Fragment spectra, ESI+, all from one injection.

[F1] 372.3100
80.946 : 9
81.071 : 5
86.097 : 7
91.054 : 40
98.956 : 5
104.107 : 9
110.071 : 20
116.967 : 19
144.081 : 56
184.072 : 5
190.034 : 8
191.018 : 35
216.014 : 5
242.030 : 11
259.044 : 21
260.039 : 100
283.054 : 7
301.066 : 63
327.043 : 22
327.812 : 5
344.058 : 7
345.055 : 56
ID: Tentative composition C21H42NO4+. The call may need more than this one scan. Some main peaks are unassigned, so the spectrum may be mixed. It comes off at 142 s.

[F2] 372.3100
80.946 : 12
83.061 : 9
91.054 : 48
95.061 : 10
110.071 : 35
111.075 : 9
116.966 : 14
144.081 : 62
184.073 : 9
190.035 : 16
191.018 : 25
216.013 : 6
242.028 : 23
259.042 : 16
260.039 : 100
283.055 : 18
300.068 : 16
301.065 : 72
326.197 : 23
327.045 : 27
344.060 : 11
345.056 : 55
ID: Tentative composition C21H42NO4+. The call may need more than this one scan. Some main peaks are unassigned, so the spectrum may be mixed. It comes off at 148 s.

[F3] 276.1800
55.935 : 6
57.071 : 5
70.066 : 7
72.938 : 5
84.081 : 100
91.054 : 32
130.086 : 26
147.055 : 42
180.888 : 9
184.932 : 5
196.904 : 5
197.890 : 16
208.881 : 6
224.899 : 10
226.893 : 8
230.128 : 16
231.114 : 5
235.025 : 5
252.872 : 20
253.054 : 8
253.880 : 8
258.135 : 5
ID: Reads as inorganic or metal-containing ion. A better scan would help confirm this. Confidence 0.78. It comes off at 146 s.

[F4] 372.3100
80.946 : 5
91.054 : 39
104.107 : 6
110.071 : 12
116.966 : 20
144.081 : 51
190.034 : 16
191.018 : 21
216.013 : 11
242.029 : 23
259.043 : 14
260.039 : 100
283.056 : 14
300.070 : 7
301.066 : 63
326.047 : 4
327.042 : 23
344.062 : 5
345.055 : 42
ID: Small ions: 104.107 C5H14NO+, 91.054 C7H7+. Often a marker: 91.054 (benzyl or tropylium); isomers are possible. No confident formula. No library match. It comes off at 145 s.

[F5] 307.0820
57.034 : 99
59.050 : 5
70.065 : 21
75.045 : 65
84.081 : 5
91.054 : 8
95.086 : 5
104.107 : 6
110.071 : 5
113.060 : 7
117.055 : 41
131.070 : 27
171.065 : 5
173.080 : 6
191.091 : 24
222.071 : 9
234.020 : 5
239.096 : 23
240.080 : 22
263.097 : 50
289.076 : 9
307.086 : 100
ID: Small ions: 117.055 C5H9O3+, 104.107 C5H14NO+, 91.054 C7H7+, 84.081 C5H10N+, 75.045 C3H7O2+, 70.065 C4H8N+, 57.034 C3H5O+. Often a marker: 70.065 (proline immonium); isomers are possible. No confident formula. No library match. It comes off at 150 s.

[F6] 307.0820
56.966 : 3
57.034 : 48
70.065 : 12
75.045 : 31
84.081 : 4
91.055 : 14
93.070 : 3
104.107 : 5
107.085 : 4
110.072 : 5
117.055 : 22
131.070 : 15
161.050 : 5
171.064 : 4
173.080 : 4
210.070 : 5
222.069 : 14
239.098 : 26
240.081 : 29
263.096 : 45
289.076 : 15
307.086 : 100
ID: Small ions: 117.055 C5H9O3+, 104.107 C5H14NO+, 93.070 C7H9+, 91.055 C7H7+, 84.081 C5H10N+, 75.045 C3H7O2+, 70.065 C4H8N+, 57.034 C3H5O+. Often a marker: 91.055 (benzyl or tropylium), 70.065 (proline immonium); isomers are possible. No confident formula. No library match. It comes off at 148 s.

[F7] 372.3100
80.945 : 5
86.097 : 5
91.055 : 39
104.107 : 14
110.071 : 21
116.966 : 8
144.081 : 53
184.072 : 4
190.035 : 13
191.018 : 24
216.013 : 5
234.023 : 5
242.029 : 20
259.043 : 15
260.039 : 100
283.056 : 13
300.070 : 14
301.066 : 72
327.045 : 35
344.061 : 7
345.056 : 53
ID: Tentative composition C21H42NO4+. The call may need more than this one scan. Some main peaks are unassigned, so the spectrum may be mixed. It comes off at 144 s.

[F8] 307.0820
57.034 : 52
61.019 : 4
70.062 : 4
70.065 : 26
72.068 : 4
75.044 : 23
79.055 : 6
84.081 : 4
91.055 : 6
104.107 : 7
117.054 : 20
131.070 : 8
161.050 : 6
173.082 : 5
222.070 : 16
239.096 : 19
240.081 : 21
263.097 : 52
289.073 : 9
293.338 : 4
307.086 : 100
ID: Losses from the precursor: H2O to 289.073. Small ions: 117.054 C5H9O3+, 104.107 C5H14NO+, 91.055 C7H7+, 84.081 C5H10N+, 79.055 C6H7+, 75.044 C3H7O2+, 70.065 C4H8N+, 57.034 C3H5O+. Often a marker: 70.065 (proline immonium); isomers are possible. No confident formula. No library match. It comes off at 144 s.

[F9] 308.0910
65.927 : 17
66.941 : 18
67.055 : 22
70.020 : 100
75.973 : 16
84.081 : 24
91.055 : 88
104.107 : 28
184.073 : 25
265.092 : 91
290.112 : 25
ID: Small ions: 104.107 C5H14NO+, 91.055 C7H7+, 84.081 C5H10N+, 67.055 C5H7+. Often a marker: 104.107 (choline), 91.055 (benzyl or tropylium), 84.081 (lysine or pipecolate immonium); isomers are possible. No confident formula. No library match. It comes off at 143 s.

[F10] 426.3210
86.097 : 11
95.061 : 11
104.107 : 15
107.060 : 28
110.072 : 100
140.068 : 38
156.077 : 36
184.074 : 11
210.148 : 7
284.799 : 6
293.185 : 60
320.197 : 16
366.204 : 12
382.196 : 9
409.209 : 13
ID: [M+NH4]+ of C24H40O5; best candidate, uncertain: cholic acid, CC(CCC(=O)O)C1CCC2C3C(O)CC4CC(O)CCC4(C)C3CC(O)C12C. It comes off at 143 s.

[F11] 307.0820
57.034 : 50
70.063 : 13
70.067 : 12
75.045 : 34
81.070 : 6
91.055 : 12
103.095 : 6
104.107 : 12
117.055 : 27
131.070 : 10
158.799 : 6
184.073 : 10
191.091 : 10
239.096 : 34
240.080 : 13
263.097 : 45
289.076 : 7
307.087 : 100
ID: Small ions: 117.055 C5H9O3+, 104.107 C5H14NO+, 91.055 C7H7+, 81.070 C6H9+, 75.045 C3H7O2+, 70.067 C4H8N+, 57.034 C3H5O+. Often a marker: 104.107 (choline), 91.055 (benzyl or tropylium), 70.067 (proline immonium); isomers are possible. No confident formula. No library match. It comes off at 143 s.

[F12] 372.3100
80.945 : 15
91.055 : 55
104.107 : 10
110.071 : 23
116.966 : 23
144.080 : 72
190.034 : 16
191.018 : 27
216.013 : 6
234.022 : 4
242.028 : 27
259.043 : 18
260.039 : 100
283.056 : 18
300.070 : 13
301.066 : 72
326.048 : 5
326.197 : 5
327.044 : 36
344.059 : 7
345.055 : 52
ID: Small ions: 104.107 C5H14NO+, 91.055 C7H7+. Often a marker: 91.055 (benzyl or tropylium); isomers are possible. No confident formula. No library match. It comes off at 146 s.

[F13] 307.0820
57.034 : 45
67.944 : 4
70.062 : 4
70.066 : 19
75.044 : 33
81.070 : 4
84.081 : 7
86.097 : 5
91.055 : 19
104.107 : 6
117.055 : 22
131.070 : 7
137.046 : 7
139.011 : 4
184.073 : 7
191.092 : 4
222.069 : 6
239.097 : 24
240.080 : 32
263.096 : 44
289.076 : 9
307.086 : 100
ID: Tentative composition C16H11N4O3+. The call may need more than this one scan. It comes off at 146 s.

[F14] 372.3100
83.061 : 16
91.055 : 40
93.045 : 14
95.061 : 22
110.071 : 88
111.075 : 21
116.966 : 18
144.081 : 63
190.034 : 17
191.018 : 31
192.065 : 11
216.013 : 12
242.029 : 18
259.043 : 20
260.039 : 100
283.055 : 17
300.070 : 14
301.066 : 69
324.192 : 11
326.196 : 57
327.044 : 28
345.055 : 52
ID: Small ions: 95.061 C5H7N2+, 91.055 C7H7+, 83.061 C4H7N2+. Often a marker: 91.055 (benzyl or tropylium); isomers are possible. No confident formula. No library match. It comes off at 149 s.

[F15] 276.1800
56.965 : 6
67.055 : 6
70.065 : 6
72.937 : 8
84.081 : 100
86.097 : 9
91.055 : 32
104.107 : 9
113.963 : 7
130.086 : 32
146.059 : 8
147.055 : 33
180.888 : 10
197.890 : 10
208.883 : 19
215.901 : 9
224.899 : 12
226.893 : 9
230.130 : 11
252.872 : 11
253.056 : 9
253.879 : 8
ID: Reads as inorganic or metal-containing ion. A better scan would help confirm this. Confidence 0.78. It comes off at 144 s.

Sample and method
Species: Papio
MS platform: Q Exactive
Preparation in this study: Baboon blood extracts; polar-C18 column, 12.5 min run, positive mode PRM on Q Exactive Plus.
Material: blood
Method: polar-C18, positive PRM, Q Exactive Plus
Study: Massive UTEP BB Pos PRM 04192019
Repository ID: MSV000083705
